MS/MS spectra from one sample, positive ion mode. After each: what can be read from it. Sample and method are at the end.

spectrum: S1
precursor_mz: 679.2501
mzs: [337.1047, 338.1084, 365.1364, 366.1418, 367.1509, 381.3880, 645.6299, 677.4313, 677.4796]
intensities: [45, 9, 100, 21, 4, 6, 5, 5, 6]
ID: Ranked ion formulas (unconfirmed): C40H39O10+ (74% of fragment height); C33H40N2NaO12+ (74% of fragment height); C29H43O18+ (74% of fragment height). RT = 568 s

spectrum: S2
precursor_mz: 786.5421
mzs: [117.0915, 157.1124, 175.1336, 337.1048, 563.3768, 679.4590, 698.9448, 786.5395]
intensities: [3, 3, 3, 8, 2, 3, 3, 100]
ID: Ion formula probably C44H78NNaO7P+. This ion alone may not settle the call. RT = 573 s

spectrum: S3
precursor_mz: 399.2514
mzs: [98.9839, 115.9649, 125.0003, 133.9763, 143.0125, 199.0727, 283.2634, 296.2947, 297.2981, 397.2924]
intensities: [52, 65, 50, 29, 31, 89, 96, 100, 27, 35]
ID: Ion formula probably C18H40O7P+. RT = 587 s

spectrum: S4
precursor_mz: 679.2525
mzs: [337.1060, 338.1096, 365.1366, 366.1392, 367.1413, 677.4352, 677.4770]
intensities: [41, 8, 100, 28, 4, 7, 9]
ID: Ranked ion formulas (unconfirmed): C40H39O10+ (82% of fragment height). RT = 601 s

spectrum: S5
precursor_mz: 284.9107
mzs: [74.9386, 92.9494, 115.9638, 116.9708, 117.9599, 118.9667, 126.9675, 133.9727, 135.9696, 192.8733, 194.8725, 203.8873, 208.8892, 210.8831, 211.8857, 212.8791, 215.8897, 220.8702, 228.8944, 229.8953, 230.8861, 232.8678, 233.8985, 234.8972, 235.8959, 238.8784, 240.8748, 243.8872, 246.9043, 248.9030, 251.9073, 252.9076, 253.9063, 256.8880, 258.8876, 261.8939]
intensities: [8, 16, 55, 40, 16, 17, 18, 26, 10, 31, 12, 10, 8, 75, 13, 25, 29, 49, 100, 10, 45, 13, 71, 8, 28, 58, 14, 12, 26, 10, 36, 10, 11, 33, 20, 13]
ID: Reads as inorganic or metal-containing ion. RT = 628 s

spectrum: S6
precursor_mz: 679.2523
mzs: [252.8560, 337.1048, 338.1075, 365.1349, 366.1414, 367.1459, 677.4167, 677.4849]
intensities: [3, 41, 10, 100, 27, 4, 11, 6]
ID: Ranked ion formulas (unconfirmed): C40H39O10+ (78% of fragment height). RT = 631 s

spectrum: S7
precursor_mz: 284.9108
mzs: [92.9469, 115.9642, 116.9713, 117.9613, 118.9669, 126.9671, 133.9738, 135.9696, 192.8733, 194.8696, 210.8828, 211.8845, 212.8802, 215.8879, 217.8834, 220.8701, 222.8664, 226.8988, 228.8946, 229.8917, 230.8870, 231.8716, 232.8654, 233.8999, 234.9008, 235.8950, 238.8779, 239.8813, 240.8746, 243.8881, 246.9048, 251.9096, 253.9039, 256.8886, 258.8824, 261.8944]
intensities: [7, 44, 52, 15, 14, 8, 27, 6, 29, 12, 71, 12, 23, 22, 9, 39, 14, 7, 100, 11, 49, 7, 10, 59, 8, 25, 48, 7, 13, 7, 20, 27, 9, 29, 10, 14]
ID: Reads as inorganic or metal-containing ion. RT = 659 s

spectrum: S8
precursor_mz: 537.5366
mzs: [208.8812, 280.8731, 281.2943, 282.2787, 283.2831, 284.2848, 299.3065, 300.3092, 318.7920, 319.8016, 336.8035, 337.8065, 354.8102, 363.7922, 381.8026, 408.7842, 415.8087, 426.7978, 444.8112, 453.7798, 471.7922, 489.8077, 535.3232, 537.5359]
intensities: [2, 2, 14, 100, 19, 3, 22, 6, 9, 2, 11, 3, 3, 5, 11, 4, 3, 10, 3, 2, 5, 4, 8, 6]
ion: [null, null, "C18H37N2+", "C18H36NO+", null, null, "C18H39N2O+", null, null, null, null, null, null, null, null, null, null, null, null, null, null, null, null, "C34H69N2O2+ precursor"]
ID: [M+H]+ of C34H68N2O2; a weak lead is N-[2-(hexadecanoylamino)ethyl]hexadecanamide, CCCCCCCCCCCCCCCC(=O)NCCNC(=O)CCCCCCCCCCCCCCC or something close to it. Likely class: Fatty Acyls. RT = 676 s.
Chance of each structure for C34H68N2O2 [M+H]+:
  N-[2-(hexadecanoylamino)ethyl]hexadecanamide, CCCCCCCCCCCCCCCC(=O)NCCNC(=O)CCCCCCCCCCCCCCC, p=0.66
  none of these, p=0.34

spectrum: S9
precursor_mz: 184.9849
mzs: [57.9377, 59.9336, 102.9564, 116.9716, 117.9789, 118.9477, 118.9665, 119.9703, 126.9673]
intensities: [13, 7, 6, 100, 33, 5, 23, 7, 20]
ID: Reads as inorganic or metal-containing ion. RT = 686 s

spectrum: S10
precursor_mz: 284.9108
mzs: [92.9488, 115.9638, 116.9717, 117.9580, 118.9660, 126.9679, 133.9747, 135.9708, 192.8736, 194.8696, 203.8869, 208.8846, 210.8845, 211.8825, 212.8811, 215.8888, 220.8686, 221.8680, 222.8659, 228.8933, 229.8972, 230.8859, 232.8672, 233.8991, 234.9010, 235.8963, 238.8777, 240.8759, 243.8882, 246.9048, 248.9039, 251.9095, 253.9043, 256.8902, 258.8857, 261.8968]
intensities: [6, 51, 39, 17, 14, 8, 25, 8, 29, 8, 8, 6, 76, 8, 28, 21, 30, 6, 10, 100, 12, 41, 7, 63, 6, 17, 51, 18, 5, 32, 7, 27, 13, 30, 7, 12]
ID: Reads as inorganic or metal-containing ion. RT = 692 s

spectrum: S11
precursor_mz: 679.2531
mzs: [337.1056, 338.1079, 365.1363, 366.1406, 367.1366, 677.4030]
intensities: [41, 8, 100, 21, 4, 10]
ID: Ranked ion formulas (unconfirmed): C40H39O10+ (89% of fragment height). RT = 701 s

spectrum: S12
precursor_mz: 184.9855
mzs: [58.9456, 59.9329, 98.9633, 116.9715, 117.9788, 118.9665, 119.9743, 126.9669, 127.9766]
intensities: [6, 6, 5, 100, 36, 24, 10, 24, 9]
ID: Reads as inorganic or metal-containing ion. RT = 718 s

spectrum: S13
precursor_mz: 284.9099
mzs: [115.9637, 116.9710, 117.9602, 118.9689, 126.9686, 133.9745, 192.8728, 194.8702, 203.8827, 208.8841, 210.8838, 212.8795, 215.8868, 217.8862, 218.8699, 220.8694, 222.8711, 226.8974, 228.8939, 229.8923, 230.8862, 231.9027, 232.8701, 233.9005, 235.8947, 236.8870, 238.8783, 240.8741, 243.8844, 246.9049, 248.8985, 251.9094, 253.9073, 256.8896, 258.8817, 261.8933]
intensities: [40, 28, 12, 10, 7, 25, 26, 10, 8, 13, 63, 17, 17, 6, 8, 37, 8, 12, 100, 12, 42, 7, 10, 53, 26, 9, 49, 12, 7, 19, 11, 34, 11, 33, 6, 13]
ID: Reads as inorganic or metal-containing ion. RT = 721 s

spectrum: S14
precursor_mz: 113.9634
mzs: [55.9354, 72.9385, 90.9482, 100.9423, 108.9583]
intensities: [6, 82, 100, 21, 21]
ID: Reads as inorganic or metal-containing ion. RT = 744 s

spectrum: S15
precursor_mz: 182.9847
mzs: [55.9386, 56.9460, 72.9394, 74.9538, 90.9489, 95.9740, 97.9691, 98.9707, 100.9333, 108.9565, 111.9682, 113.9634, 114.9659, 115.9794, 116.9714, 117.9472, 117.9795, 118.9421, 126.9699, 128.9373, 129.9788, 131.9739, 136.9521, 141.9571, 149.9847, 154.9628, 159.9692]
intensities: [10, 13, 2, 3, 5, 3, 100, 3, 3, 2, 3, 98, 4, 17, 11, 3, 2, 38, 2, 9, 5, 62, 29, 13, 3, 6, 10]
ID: Reads as inorganic or metal-containing ion. RT = 746 s

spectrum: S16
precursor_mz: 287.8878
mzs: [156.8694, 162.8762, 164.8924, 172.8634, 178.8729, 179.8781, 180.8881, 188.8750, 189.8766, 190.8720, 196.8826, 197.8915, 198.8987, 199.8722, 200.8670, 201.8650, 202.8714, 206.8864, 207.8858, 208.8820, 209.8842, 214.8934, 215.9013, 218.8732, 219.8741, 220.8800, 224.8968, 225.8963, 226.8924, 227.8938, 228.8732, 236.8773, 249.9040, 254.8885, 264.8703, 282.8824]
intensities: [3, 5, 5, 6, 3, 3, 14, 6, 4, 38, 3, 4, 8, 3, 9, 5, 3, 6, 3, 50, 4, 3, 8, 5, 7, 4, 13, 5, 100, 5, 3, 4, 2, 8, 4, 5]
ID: Reads as inorganic or metal-containing ion. RT = 747 s

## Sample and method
Mass spectrometer: maXis
Run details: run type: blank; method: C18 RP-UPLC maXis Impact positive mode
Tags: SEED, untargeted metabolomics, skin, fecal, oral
